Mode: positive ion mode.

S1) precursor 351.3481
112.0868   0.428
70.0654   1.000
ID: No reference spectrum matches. Candidate ion formulas, none certain: C21H43N4+ (78% of fragment height). Low-mass fragments fit 112.0868 C5H10N3+, 70.0654 C4H8N+. Commonly read as 70.0654 (proline immonium), though other structures fit. Elutes at 7.5 min.

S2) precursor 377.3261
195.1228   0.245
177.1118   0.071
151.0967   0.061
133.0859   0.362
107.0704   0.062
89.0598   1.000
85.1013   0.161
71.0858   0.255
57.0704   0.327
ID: Fragment formulas: 71.0858 C5H11+, 57.0704 C4H9+. [M+H]+ of C21H44O5; a weak lead is 2-[2-[2-(2-tridecoxyethoxy)ethoxy]ethoxy]ethanol, CCCCCCCCCCCCCOCCOCCOCCOCCO or something close to it. Confidence 0.58. Elutes at 7.5 min.
Chance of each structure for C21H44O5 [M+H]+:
- 2-[2-[2-(2-tridecoxyethoxy)ethoxy]ethoxy]ethanol, CCCCCCCCCCCCCOCCOCCOCCOCCO, p=58%
- none of these, p=42%

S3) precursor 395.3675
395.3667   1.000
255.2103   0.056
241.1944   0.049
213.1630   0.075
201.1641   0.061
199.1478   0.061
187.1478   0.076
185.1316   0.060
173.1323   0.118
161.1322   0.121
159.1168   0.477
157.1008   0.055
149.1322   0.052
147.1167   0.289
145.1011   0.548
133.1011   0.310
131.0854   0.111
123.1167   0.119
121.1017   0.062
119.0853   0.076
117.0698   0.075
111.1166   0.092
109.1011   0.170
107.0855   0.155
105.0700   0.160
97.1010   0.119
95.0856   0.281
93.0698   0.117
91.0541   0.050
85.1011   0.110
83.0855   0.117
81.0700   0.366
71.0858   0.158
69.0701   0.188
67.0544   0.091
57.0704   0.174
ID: Assigned ions: 159.1168 C12H15+, 145.1011 C11H13+. Ion C29H47+, likely [M+H-2H2O]+ of C29H50O2; structure open. Confidence 0.86. Elutes at 7.6 min.

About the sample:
Instrument: Q Exactive
Study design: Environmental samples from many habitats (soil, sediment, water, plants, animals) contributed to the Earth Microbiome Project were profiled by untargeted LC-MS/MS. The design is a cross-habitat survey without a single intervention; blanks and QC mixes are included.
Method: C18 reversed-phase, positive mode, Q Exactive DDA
Run type: pooled QC
Study: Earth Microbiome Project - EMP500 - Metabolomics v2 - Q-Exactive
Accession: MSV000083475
